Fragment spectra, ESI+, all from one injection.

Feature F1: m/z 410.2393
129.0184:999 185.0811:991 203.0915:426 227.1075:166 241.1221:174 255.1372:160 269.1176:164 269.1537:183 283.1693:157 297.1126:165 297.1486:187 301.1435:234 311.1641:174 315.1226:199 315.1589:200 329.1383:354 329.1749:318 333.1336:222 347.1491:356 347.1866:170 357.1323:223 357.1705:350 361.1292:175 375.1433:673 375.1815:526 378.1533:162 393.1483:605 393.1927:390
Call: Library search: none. No confident formula. By mass alone: 129.0184 C5H5O4+. RT = 6.4 min

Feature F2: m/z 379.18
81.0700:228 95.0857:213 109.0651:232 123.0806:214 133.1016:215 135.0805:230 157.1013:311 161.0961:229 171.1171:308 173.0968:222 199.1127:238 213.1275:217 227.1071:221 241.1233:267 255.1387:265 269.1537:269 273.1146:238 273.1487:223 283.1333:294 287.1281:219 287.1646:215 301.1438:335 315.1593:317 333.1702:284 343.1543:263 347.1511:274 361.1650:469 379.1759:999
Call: Reads as calcium adduct ion (CaC16H34NO4Cl+). RT = 6.6 min

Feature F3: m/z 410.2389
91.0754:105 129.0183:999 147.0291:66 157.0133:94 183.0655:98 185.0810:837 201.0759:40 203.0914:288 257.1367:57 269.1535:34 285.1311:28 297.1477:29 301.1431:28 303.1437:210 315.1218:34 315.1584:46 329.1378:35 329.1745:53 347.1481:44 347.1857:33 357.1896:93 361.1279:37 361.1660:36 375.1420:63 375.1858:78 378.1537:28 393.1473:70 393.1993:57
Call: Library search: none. No confident formula. By mass alone: 157.0133 C6H5O5+, 147.0291 C5H7O5+, 129.0183 C5H5O4+, 91.0754 C4H11O2+. RT = 6.5 min

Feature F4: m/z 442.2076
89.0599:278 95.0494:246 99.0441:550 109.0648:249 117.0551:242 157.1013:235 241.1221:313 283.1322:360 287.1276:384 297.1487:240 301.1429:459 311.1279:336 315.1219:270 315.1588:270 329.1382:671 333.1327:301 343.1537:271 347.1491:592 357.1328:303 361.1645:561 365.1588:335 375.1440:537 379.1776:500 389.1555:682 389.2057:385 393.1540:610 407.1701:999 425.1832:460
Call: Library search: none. No confident formula. By mass alone: 157.1013 C12H13+, 117.0551 C5H9O3+, 109.0648 C7H9O+, 99.0441 C5H7O2+, 95.0494 C6H7O+, 89.0599 C4H9O2+. RT = 6.3 min

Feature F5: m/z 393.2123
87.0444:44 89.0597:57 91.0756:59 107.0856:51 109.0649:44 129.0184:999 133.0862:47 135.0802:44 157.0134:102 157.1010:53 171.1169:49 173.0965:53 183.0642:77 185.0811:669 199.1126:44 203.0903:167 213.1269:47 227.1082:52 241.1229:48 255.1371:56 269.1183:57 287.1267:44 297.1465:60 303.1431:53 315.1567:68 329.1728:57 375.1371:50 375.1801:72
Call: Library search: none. No confident formula. By mass alone: 157.1010 C12H13+, 157.0134 C6H5O5+, 129.0184 C5H5O4+, 107.0856 C8H11+, 91.0756 C4H11O2+, 89.0597 C4H9O2+. RT = 6.5 min

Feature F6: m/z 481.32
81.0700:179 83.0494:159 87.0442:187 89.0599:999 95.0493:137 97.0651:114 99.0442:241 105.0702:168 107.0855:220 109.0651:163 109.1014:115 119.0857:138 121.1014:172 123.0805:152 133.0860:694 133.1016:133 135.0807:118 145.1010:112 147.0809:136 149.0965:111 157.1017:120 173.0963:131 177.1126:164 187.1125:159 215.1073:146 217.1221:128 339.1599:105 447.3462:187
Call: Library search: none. No confident formula. By mass alone: 157.1017 C12H13+, 149.0965 C10H13O+, 145.1010 C11H13+, 135.0807 C9H11O+, 133.1016 C10H13+, 133.0860 C6H13O3+, 123.0805 C8H11O+, 121.1014 C9H13+, 119.0857 C9H11+, 109.1014 C8H13+, 109.0651 C7H9O+, 107.0855 C8H11+, 105.0702 C8H9+, 99.0442 C5H7O2+, 97.0651 C6H9O+, 95.0493 C6H7O+, 89.0599 C4H9O2+, 87.0442 C4H7O2+, 83.0494 C5H7O+, 81.0700 C6H9+. RT = 6.2 min

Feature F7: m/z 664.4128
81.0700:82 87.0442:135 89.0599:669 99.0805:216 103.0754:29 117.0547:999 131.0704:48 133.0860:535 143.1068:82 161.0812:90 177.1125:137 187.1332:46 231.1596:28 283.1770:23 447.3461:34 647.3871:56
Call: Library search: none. No confident formula. By mass alone: 161.0812 C7H13O4+, 143.1068 C8H15O2+, 133.0860 C6H13O3+, 117.0547 C5H9O3+, 99.0805 C6H11O+, 89.0599 C4H9O2+, 87.0442 C4H7O2+, 81.0700 C6H9+. RT = 6.2 min

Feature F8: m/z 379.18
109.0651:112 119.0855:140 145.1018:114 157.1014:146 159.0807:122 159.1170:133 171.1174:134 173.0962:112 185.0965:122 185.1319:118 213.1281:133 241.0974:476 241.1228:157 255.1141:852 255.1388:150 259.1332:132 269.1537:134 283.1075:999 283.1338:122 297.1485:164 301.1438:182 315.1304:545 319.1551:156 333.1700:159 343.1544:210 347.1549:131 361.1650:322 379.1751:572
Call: Reads as metal adduct ion. RT = 6.3 min

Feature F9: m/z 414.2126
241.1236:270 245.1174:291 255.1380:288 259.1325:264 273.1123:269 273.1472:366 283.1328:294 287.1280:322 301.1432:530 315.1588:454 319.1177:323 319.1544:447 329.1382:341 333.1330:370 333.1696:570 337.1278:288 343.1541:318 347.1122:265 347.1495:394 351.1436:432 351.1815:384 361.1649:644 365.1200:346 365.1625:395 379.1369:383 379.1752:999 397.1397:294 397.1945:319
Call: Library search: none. No confident formula. RT = 6.3 min

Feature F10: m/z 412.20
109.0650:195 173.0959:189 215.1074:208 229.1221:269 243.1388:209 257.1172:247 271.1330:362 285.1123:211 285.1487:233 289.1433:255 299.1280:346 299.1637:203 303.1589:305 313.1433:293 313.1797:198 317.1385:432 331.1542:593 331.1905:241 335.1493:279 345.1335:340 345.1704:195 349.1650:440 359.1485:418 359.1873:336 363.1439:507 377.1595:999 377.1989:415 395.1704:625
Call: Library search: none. No confident formula. By mass alone: 109.0650 C7H9O+. RT = 6.6 min

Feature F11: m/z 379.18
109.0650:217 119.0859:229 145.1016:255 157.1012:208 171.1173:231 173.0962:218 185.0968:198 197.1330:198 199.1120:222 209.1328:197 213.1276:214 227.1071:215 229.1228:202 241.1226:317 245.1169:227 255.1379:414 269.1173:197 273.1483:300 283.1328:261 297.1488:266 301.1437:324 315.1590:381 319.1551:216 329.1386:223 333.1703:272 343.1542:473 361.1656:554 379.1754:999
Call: Reads as calcium adduct ion (CaC16H34NO4Cl+). RT = 6.2 min

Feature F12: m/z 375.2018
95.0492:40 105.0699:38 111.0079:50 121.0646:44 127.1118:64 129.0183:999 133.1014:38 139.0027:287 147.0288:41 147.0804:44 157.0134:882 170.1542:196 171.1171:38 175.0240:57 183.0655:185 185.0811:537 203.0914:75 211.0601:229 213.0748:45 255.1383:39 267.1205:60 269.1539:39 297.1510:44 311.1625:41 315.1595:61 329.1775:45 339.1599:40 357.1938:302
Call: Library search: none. No confident formula. By mass alone: 170.1542 C10H20NO+, 157.0134 C6H5O5+, 129.0183 C5H5O4+, 127.1118 C8H15O+, 111.0079 C5H3O3+. RT = 6.5 min

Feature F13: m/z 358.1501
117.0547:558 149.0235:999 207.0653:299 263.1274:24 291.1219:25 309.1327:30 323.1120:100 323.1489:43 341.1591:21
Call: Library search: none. No confident formula. By mass alone: 117.0547 C5H9O3+. RT = 6.4 min

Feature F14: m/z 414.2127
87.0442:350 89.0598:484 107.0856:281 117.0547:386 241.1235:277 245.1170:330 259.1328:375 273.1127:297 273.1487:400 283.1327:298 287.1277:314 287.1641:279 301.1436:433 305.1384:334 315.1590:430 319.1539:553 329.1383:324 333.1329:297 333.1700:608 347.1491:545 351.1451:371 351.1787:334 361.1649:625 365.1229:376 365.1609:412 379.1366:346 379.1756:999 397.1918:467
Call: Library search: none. No confident formula. By mass alone: 117.0547 C5H9O3+, 107.0856 C8H11+, 89.0598 C4H9O2+, 87.0442 C4H7O2+. RT = 6.6 min

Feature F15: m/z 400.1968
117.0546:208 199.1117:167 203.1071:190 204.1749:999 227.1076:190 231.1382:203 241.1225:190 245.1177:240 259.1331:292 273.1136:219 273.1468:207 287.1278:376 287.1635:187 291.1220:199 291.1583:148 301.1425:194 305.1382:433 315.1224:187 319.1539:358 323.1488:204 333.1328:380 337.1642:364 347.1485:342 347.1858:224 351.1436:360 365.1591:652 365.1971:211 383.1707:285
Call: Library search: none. No confident formula. By mass alone: 117.0546 C5H9O3+. RT = 6.6 min

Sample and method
Source given for the study: environmental samples
Mass spectrometer: Q Exactive
Preparation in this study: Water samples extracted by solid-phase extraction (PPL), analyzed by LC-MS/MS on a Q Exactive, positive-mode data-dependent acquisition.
Extract: solid-phase extraction (PPL)
Material: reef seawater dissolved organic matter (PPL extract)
Setting: coral reef, Moorea
Dataset: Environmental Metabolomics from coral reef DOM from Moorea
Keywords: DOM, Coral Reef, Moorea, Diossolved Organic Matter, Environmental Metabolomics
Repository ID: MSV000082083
